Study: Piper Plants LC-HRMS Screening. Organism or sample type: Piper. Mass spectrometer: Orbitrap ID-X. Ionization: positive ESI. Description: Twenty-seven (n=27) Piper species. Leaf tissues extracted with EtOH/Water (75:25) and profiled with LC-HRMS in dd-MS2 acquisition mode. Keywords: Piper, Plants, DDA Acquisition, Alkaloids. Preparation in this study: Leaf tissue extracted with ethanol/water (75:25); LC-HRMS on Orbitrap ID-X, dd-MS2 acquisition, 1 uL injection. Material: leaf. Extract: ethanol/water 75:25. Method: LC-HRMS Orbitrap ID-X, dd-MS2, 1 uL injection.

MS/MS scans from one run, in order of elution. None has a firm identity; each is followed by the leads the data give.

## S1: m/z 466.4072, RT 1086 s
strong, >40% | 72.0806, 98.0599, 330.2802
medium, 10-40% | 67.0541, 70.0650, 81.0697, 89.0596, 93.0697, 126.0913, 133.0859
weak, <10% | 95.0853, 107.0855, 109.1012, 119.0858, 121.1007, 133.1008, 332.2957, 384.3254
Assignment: Small ions: 133.1008 C10H13+, 133.0859 C6H13O3+, 126.0913 C7H12NO+, 121.1007 C9H13+, 119.0858 C9H11+, 109.1012 C8H13+, 107.0855 C8H11+, 98.0599 C5H8NO+, 95.0853 C7H11+, 93.0697 C7H9+, 89.0596 C4H9O2+, 81.0697 C6H9+, 72.0806 C4H10N+, 70.0650 C4H8N+, 67.0541 C5H7+. Possible markers: 133.0859 (polyethylene glycol unit), 89.0596 (polyethylene glycol unit).

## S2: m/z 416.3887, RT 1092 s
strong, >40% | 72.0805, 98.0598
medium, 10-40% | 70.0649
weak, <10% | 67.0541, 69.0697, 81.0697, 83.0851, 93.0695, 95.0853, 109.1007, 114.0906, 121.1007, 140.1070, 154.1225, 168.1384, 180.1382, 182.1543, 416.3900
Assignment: Ion C28H50NO+, likely [M+H]+ of C28H49NO; structure open. Class: Pyrrolidines.
Peak assignments: 67.0541 C5H7+; 70.0649 C4H8N+; 72.0805 C4H10N+; 81.0697 C6H9+; 95.0853 C7H11+; 98.0598 C5H8NO+; 109.1007 C8H13+; 140.1070 C8H14NO+; 154.1225 C9H16NO+; 168.1384 C10H18NO+; 416.3900 C28H50NO+ (precursor)

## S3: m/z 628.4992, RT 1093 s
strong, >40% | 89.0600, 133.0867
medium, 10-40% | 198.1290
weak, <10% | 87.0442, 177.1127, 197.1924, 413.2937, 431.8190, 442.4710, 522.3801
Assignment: Small ions: 89.0600 C4H9O2+, 87.0442 C4H7O2+. Possible markers: 89.0600 (polyethylene glycol unit).

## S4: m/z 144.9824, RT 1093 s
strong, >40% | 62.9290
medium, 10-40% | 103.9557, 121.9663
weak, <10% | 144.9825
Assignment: Reads as inorganic or metal-containing ion.

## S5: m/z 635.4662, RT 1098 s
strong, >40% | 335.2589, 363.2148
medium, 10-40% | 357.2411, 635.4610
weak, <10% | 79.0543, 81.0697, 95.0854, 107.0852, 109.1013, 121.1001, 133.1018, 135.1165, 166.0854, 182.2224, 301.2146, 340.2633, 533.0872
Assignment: Best ion formula, uncertain: C39H64NaO5+.
Peak assignments: 81.0697 C6H9+; 95.0854 C7H11+; 109.1013 C8H13+; 133.1018 C10H13+; 135.1165 C10H15+; 301.2146 C18H30NaO2+; 335.2589 C21H35O3+; 363.2148 C19H32NaO5+; 635.4610 C39H64NaO5+ (precursor)

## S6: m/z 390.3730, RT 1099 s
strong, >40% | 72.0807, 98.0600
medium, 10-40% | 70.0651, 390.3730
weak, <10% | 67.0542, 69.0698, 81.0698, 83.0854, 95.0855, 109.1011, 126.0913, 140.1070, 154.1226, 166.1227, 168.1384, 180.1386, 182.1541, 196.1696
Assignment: Tentatively the lipid FA 22:2 amide of pyrrolidine (C26H47NO, [M+H]+).
Peak assignments: 70.0651 C4H8N+; 72.0807 C4H10N+; 81.0698 C6H9+; 95.0855 C7H11+; 98.0600 C5H8NO+; 140.1070 C8H14NO+; 154.1226 C9H16NO+; 168.1384 C10H18NO+; 390.3730 C26H48NO+ (precursor)

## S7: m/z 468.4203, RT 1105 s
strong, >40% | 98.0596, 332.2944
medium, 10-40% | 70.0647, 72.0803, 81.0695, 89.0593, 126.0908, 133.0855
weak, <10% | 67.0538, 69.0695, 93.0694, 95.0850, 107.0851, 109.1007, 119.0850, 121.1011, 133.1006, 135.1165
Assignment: Small ions: 133.0855 C6H13O3+, 109.1007 C8H13+, 95.0850 C7H11+, 89.0593 C4H9O2+, 81.0695 C6H9+, 72.0803 C4H10N+, 70.0647 C4H8N+, 69.0695 C5H9+. Possible markers: 89.0593 (polyethylene glycol unit).

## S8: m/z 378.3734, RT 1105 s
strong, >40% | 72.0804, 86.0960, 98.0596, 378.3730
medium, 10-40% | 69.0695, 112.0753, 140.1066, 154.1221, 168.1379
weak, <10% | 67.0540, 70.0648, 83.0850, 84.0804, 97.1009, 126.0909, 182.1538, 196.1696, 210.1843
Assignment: Tentatively the lipid FA 21:1 amide of pyrrolidine (C25H47NO, [M+H]+).
Peak assignments: 69.0695 C5H9+; 70.0648 C4H8N+; 72.0804 C4H10N+; 86.0960 C5H12N+; 98.0596 C5H8NO+; 112.0753 C6H10NO+; 140.1066 C8H14NO+; 154.1221 C9H16NO+; 168.1379 C10H18NO+; 182.1538 C11H20NO+; 196.1696 C12H22NO+; 378.3730 C25H48NO+ (precursor)
